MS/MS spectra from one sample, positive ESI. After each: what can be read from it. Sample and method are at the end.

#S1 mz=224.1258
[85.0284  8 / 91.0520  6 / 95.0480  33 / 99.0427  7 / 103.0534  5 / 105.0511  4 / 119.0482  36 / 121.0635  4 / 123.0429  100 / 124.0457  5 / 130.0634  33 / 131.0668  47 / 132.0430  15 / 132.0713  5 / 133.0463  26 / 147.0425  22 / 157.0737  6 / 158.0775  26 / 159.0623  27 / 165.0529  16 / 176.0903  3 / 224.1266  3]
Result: Precursor loses C3H9N to 165.0529. Low-mass fragments fit 85.0284 C4H5O2+. RT = 0.4 min

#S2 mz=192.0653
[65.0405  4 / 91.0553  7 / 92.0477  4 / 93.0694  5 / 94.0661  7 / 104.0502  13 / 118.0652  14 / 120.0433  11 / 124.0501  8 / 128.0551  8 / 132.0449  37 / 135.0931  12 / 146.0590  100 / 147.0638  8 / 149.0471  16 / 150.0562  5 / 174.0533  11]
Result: Tentative composition C10H10NO3+. This ion alone may not settle the call. RT = 0.5 min

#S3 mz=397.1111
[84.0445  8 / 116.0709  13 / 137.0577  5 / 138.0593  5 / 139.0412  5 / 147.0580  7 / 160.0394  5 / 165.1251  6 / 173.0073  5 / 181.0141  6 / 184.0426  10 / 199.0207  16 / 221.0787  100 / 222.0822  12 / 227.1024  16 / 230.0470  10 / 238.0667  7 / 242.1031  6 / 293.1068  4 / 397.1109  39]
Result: Precursor loses C6H8O6 to 221.0787. Low-mass fragments fit 116.0709 C5H10NO2+, 84.0445 C4H6NO+. RT = 0.6 min

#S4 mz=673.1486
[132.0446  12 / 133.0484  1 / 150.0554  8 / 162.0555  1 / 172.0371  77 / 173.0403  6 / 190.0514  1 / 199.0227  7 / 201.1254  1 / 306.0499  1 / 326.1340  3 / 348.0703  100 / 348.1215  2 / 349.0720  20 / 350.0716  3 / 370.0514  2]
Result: Formula candidates: C28H30N2NaO16+, score 0.11. RT = 1.0 min

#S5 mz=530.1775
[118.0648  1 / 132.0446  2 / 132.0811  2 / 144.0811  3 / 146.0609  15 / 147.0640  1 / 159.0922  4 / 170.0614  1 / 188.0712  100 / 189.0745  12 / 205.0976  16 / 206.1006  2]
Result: Formula candidates: C25H28N3O10+, score 0.09. RT = 1.0 min

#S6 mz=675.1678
[113.0230  7 [C5H5O3+] / 131.0358  2 / 141.0174  3 / 159.0282  7 / 162.0556  100 [C9H8NO2+] / 163.0582  14 / 184.0385  3 / 338.0881  89 [C15H16NO8+] / 339.0908  11 / 340.0954  2 / 341.1121  1 / 382.0490  2 / 485.3636  2]
Result: Tentative composition C30H31N2O16+. Confidence 0.67. RT = 2.4 min

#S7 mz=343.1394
[79.0554  12 [C6H7+] / 93.0708  37 [C7H9+] / 95.0145  17 / 107.0495  100 [C7H7O+] / 107.0875  8 / 113.0234  11 [C5H5O3+] / 116.0697  10 / 119.0853  16 [C9H11+] / 121.1019  49 [C9H13+] / 131.0847  9 / 141.0190  50 [C6H5O4+] / 142.0212  12 / 147.0807  14 [C10H11O+] / 149.0969  13 [C10H13O+] / 159.0272  8 / 165.0913  9 [C10H13O2+] / 167.1076  10 [C10H15O2+] / 173.0643  9 / 176.0834  47 [C11H12O2+•] / 201.1232  8 / 203.0727  9 / 207.1025  21 [C12H15O3+]]
Result: C16H23O8+; most likely C16H22O8 as [M+H]+. No structure assigned. Confidence 0.82. RT = 2.5 min

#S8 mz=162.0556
[89.0393  30 [C7H5+ (C2H3NO2 lost)] / 90.0442  7 / 91.0544  73 [C7H7+ (C2HNO2 lost)] / 92.0581  9 / 105.0706  3 / 116.0494  100 [C8H6N+ (CH2O2 lost)] / 117.0568  59 [C8H7N+•] / 118.0639  51 / 119.0668  5 / 134.0599  8 [C8H8NO+ (CO lost)] / 144.0458  34 [C9H6NO+ (H2O lost)] / 162.0568  4 [C9H8NO2+ (precursor)]]
Result: C9H8NO2+; most likely C9H7NO2 as [M+H]+. No structure assigned. Class: Quinolines and derivatives. This scan alone may not settle the call. Confidence 0.93. RT = 2.7 min

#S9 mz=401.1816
[95.0854  100 [C7H11+] / 107.0867  18 [C8H11+] / 119.0847  27 / 121.1013  13 [C9H13+] / 123.0799  82 [C8H11O+] / 131.0855  9 [C10H11+] / 133.1006  9 [C10H13+] / 135.1167  29 [C10H15+] / 137.0963  16 [C9H13O+] / 137.1351  10 / 141.0206  14 / 147.1170  17 [C11H15+] / 149.0959  76 [C10H13O+] / 150.1006  10 / 161.1328  30 [C12H17+] / 165.1261  25 / 189.1270  31 [C13H17O+] / 191.1442  9 [C13H19O+] / 206.0798  18 / 207.1389  52 [C13H19O2+] / 223.0949  52 / 224.1022  11]
Result: C19H29O9+; most likely C19H28O9 as [M+H]+. No structure assigned. Confidence 0.81. RT = 2.7 min

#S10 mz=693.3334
[93.0696  5 [C7H9+] / 95.0857  4 / 97.0649  8 [C6H9O+] / 107.0860  18 [C8H11+] / 108.0883  2 / 109.1013  5 [C8H13+] / 133.1015  1 / 135.1173  81 [C10H15+] / 136.1204  10 / 141.0187  13 [C6H5O4+] / 153.1280  100 [C10H17O+] / 154.1314  11 / 159.0291  7 [C6H7O5+] / 177.0405  3 / 311.1484  1 / 329.1594  2]
Result: Tentative composition C32H53O16+. Confidence 0.80. RT = 2.9 min

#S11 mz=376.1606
[75.0456  5 / 79.0549  9 [C6H7+] / 81.0697  3 / 91.0543  3 / 97.0655  3 / 107.0862  16 [C8H11+] / 111.0446  17 [C6H7O2+] / 121.1015  3 / 123.0445  17 [C7H7O2+] / 125.0950  3 / 135.0818  16 [C9H11O+] / 136.0818  3 / 141.0172  6 / 147.0796  3 / 153.0915  100 [C9H13O2+] / 154.0963  17 / 159.0298  7 [C6H7O5+] / 163.0739  7 / 165.0918  8 [C10H13O2+] / 167.1069  6 [C10H15O2+] / 181.0867  13 [C10H13O3+] / 182.0924  4]
Result: Tentative composition C16H26NO9+. Confidence 0.74. RT = 3.0 min

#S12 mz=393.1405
[84.0810  10 [C5H10N+] / 102.0920  31 [C5H12NO+] / 131.0485  4 / 131.0869  5 [C10H11+] / 133.1014  4 [C10H13+] / 147.0776  3 / 149.0596  5 [C9H9O2+] / 188.0812  9 / 193.0847  3 / 214.0638  3 / 215.0653  5 / 216.0781  8 [C11H10N3O2+] / 242.0594  3 / 259.0832  59 / 260.0837  12 / 294.1713  45 / 295.1752  7 / 316.1530  100 / 317.1617  6 / 374.1275  11 / 375.1284  6 / 393.1403  22 [C17H21N4O7+ (precursor)]]
Result: Tentative composition C17H21N4O7+. Class: Pteridines and derivatives. This scan alone may not settle the call. Confidence 0.73. RT = 3.1 min.
Candidates for C17H20N4O7 [M+H]+, with the chance of each: 14% Cc1cc2nc3c(=O)[nH]c(=O)nc-3n(CC(O)C(O)C(O)CO)c2cc1CO; 13% Riboflavol, Cc1cc2nc3c(=O)n(O)c(=O)nc-3n(CC(O)C(O)C(O)CO)c2cc1C; 5% COc1cc2c(cc1C)nc1c(=O)[nH]c(=O)nc-1n2CC(O)C(O)C(O)CO; 3% Cc1cc2c(cc1C)[n+]([O-])c1c(=O)[nH]c(=O)nc-1n2CC(O)C(O)C(O)CO; 65% not listed

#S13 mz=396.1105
[69.0700  6 [C5H9+] / 105.0705  6 [C8H9+] / 111.1183  7 / 123.0828  6 / 127.1105  14 / 135.1199  6 / 137.0967  8 [C9H13O+] / 141.0178  15 [C6H5O4+] / 142.0844  7 [C5H13NNaO2+] / 159.0818  6 [C11H11O+] / 189.1306  6 [C10H21OS+] / 193.0533  7 [C7H13O4S+] / 205.1234  9 [C13H17O2+] / 209.0797  50 [C9H14NaO4+] / 210.0823  8 / 211.0933  8 / 211.1316  72 [C10H20NaO3+] / 218.0840  8 / 219.0999  9 [C11H16NaO3+] / 223.1341  17 [C13H19O3+] / 316.1538  100 [C16H23NNaO4+ (SO3 lost)] / 317.1565  23]
Result: Tentative composition C16H23NNaO7S+. This ion alone may not settle the call. Confidence 0.67. RT = 3.2 min

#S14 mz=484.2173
[84.0812  5 [C5H10N+] / 102.0918  38 [C5H12NO+] / 103.0954  5 / 110.0710  3 / 131.0488  5 [C9H7O+] / 133.0641  3 / 141.0174  5 / 147.0828  4 / 156.0771  4 / 163.0741  10 / 189.0576  3 / 203.0711  6 [C12H11O3+] / 205.0513  8 / 207.1017  23 [C12H15O3+] / 257.0921  4 / 269.1543  3 / 290.1733  6 / 291.1740  4 / 307.1509  4 / 308.1863  100 [C17H26NO4+] / 309.1905  30 / 311.1797  5]
Result: C23H34NO10+; most likely C23H33NO10 as [M+H]+. No structure assigned. Confidence 0.78. RT = 3.2 min

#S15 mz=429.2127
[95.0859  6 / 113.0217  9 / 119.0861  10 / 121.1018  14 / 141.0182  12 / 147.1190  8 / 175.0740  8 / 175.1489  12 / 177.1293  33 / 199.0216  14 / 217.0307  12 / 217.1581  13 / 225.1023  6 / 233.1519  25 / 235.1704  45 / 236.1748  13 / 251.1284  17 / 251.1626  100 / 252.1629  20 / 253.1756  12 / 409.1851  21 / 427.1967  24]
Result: Ion formula C21H33O9+; adduct and structure open. This scan alone may not settle the call. RT = 3.3 min

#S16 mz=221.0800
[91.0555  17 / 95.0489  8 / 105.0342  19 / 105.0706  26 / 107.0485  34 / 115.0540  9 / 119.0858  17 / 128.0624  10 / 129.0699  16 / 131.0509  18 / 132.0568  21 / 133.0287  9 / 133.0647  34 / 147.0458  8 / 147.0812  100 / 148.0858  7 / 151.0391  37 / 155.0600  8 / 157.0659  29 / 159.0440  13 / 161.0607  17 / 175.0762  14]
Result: Low-mass fragments fit 129.0699 C10H9+, 119.0858 C9H11+, 115.0540 C9H7+, 105.0706 C8H9+. RT = 3.4 min

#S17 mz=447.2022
[133.0652  10 [C9H9O+] / 137.0592  3 / 151.0394  3 / 157.0658  7 [C11H9O+] / 159.0809  8 [C11H11O+] / 161.0973  5 [C11H13O+] / 171.0804  14 [C12H11O+] / 173.0972  3 / 189.0913  12 [C12H13O2+] / 197.0959  5 [C14H13O+] / 199.0789  4 / 217.0876  3 / 227.1432  10 [C16H19O+] / 228.1450  3 / 235.0972  100 [C13H15O4+] / 236.0996  15 / 253.1088  3 / 253.1586  15 [C18H21O+] / 254.1629  4 / 257.0796  4 / 271.1711  4 [C18H23O2+] / 275.0889  17]
Result: Tentative composition C24H31O8+. Confidence 0.84. RT = 3.7 min

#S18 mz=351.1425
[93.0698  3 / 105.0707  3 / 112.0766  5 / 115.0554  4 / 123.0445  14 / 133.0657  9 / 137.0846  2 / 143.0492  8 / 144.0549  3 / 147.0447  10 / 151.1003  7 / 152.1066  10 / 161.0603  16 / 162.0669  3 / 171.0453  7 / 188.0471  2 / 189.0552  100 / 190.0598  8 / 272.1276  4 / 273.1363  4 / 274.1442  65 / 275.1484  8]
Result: Low-mass fragments fit 123.0445 C7H7O2+, 112.0766 C6H10NO+. RT = 4.0 min

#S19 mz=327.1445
[67.0547  7 [C5H7+] / 79.0558  9 / 81.0699  67 [C6H9+] / 82.0748  4 / 85.0303  11 / 91.0547  3 / 95.0136  20 [C5H3O2+] / 95.0846  5 / 97.0300  3 / 113.0226  3 / 117.0698  3 / 121.1006  4 / 123.0099  2 / 123.1165  100 [C9H15+] / 124.1188  4 / 129.0698  2 / 133.1039  4 / 141.0192  55 [C6H5O4+] / 142.0196  3 / 143.0358  2 / 149.0963  3 / 167.1107  3]
Result: Tentative composition C16H23O7+. Confidence 0.51. RT = 4.1 min

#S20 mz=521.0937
[135.1169  1 / 141.0173  1 / 203.0708  2 / 288.1602  6 / 302.0388  1 / 330.0367  13 [C16H10O8+•] / 331.0435  3 / 345.0610  100 [C17H13O8+] / 346.0641  22 / 347.0644  3 / 347.2169  2 / 350.2307  2 / 519.2703  3 / 521.0914  11 [C23H21O14+ (precursor)]]
Result: C23H21O14+; most likely C23H20O14 as [M+H]+. No structure assigned. Class: Flavonoids. This scan alone may not settle the call. Confidence 0.91. RT = 4.1 min.
Candidates for C23H20O14 [M+H]+, with the chance of each: 21% COc1c(-c2ccc(OC3OC(C(=O)O)C(O)C(O)C3O)c(O)c2)oc2cc3c(c(O)c2c1=O)OCO3; 79% not listed

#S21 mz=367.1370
[84.0820  6 / 84.9603  6 / 97.0635  7 [C4H10NaO+] / 98.9770  8 / 109.0682  6 / 109.1016  6 [C8H13+] / 123.1180  12 [C9H15+] / 131.0857  11 [C10H11+] / 143.0882  6 / 144.9815  6 / 157.1007  6 [C12H13+] / 170.9949  9 / 181.0108  32 [C6H6NaO5+] / 189.0085  7 / 191.1054  26 [C10H16NaO2+] / 199.0220  100 [C6H8NaO6+] / 200.0241  15 / 203.0686  6 [C10H12NaO3+] / 217.0288  7 / 225.0795  7 / 243.0885  9 / 261.1054  10]
Result: Tentative composition C16H24NaO8+. Confidence 0.89. RT = 4.1 min

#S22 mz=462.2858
[121.1024  12 [C9H13+] / 147.1175  10 [C11H15+] / 169.1032  10 / 171.1161  10 / 173.0976  8 / 175.1147  12 / 199.1491  11 [C15H19+] / 209.1333  100 [C16H17+] / 210.1360  15 / 215.0736  8 / 227.1428  9 [C16H19O+] / 251.1800  8 [C19H23+] / 271.2068  10 [C19H27O+] / 283.1864  10 / 284.1732  8 / 285.1434  12 / 293.1891  8 / 333.2190  23 / 334.2213  8 / 351.2361  13 / 352.2360  8 / 426.2675  10]
Result: Tentative composition C26H40NO6+. Class: Steroids and steroid derivatives. Confidence 0.80. RT = 4.3 min

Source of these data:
Organism: Homo sapiens
Mass spectrometer: maXis
Treatment: after probiotic supplement
Material: urine
Clinical group: pregnant
Method: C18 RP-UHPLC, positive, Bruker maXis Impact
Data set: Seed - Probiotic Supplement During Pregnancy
